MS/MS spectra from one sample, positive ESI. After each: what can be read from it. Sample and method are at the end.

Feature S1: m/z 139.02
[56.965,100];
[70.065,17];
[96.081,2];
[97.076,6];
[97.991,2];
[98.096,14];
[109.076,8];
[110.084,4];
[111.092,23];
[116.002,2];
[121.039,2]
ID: Not annotated. Eluted at 703 s.

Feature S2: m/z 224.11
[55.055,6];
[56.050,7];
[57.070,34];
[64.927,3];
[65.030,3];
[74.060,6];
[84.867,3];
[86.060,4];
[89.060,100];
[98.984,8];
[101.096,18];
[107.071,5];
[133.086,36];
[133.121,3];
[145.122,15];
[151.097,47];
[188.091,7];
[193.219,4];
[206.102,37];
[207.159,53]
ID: Low-mass fragments fit 74.060 C3H8NO+, 57.070 C4H9+, 56.050 C3H6N+, 55.055 C4H7+. Eluted at 703 s.

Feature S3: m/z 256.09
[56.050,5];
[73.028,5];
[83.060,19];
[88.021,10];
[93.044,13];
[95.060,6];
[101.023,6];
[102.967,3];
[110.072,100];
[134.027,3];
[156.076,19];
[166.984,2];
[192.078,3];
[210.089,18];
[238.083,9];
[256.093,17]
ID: Low-mass fragments fit 101.023 C4H5O3+, 95.060 C5H7N2+, 93.044 C5H5N2+, 83.060 C4H7N2+. Eluted at 704 s.

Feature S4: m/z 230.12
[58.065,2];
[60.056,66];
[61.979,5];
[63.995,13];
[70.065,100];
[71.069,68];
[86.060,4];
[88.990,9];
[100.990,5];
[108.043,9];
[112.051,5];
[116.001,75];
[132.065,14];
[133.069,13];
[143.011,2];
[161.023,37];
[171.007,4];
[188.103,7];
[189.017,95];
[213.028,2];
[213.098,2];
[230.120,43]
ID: Low-mass fragments fit 70.065 C4H8N+. Eluted at 703 s.

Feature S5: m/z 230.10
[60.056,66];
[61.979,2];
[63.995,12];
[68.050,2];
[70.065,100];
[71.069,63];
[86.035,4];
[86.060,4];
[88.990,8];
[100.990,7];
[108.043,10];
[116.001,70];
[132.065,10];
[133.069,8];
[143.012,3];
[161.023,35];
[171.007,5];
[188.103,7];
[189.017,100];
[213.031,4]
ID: Low-mass fragments fit 132.065 C5H10NO3+, 70.065 C4H8N+. Eluted at 710 s.

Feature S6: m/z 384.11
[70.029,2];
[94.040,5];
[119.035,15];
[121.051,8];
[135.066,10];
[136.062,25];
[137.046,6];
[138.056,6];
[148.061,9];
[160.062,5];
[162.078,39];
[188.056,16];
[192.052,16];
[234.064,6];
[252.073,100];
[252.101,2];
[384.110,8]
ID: Low-mass fragments fit 138.056 C7H8NO2+, 137.046 C5H5N4O+, 136.062 C5H6N5+, 121.051 C5H5N4+, 94.040 C4H4N3+. Eluted at 712 s.

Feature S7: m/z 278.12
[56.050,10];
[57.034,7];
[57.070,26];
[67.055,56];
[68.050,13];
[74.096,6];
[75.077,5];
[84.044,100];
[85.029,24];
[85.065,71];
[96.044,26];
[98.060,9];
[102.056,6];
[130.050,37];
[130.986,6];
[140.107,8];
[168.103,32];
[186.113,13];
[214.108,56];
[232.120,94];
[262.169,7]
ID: Low-mass fragments fit 140.107 C8H14NO+, 102.056 C4H8NO2+, 98.060 C5H8NO+, 96.044 C5H6NO+, 85.065 C5H9O+, 85.029 C4H5O2+, 84.044 C4H6NO+, 74.096 C4H12N+, 68.050 C4H6N+, 67.055 C5H7+, 57.070 C4H9+, 57.034 C3H5O+, 56.050 C3H6N+. Eluted at 704 s.

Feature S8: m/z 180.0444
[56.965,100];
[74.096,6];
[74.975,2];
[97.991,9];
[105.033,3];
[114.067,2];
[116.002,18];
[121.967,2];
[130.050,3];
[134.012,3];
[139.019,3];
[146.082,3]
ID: Reads as calcium adduct ion (CaC6H10N3O+). Eluted at 711 s.

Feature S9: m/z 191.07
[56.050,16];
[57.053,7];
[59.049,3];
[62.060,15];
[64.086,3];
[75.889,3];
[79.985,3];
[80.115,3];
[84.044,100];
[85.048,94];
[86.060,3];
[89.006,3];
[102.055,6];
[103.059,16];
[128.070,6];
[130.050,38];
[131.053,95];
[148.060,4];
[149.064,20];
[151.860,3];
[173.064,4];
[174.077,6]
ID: Low-mass fragments fit 84.044 C4H6NO+, 62.060 C2H8NO+, 56.050 C3H6N+. Eluted at 709 s.

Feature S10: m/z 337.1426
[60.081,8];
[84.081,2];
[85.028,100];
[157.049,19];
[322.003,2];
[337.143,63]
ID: Low-mass fragments fit 85.028 C4H5O2+, 60.081 C3H10N+. Eluted at 707 s.

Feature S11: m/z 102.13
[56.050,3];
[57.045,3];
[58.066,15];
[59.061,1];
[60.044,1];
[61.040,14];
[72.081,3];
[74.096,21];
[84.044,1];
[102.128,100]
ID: Low-mass fragments fit 58.066 C3H8N+. Eluted at 708 s.

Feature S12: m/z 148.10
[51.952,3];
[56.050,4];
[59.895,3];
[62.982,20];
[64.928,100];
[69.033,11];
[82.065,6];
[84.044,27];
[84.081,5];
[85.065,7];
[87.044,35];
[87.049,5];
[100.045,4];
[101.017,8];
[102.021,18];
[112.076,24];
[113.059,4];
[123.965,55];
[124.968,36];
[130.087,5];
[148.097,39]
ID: No confident match or formula. Eluted at 702 s.

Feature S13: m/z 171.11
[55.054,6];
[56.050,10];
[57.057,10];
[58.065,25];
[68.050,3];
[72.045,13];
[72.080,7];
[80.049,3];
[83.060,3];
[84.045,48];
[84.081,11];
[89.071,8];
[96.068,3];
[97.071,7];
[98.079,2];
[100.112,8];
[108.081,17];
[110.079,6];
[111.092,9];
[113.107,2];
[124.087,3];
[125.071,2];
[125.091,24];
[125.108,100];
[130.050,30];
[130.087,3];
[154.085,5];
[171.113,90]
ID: Low-mass fragments fit 100.112 C6H14N+, 89.071 C3H9N2O+, 72.080 C4H10N+, 58.065 C3H8N+. Eluted at 706 s.

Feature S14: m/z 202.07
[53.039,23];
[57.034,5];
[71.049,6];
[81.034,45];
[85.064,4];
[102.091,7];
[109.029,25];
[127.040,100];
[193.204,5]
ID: Low-mass fragments fit 127.040 C6H7O3+, 109.029 C6H5O2+, 81.034 C5H5O+, 71.049 C4H7O+, 53.039 C4H5+. Eluted at 704 s.

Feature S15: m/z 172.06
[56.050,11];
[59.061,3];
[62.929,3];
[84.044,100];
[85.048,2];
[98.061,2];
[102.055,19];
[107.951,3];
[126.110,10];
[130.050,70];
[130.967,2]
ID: Low-mass fragments fit 130.050 C5H8NO3+, 102.055 C4H8NO2+, 84.044 C4H6NO+, 56.050 C3H6N+. Eluted at 710 s.

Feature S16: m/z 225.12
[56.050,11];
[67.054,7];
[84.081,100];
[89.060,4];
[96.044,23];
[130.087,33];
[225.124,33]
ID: Low-mass fragments fit 130.087 C6H12NO2+, 84.081 C5H10N+, 67.054 C5H7+, 56.050 C3H6N+. Eluted at 707 s.

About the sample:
Organism: Homo sapiens
Mass spectrometer: Q Exactive
Material: urine
Smoking: NonSmoker
Method: pHILIC, Q Exactive, positive mode MS/MS
Clinical group: resistant hypertension patients
Extract: chloroform/methanol/water (1:3:1)
Study: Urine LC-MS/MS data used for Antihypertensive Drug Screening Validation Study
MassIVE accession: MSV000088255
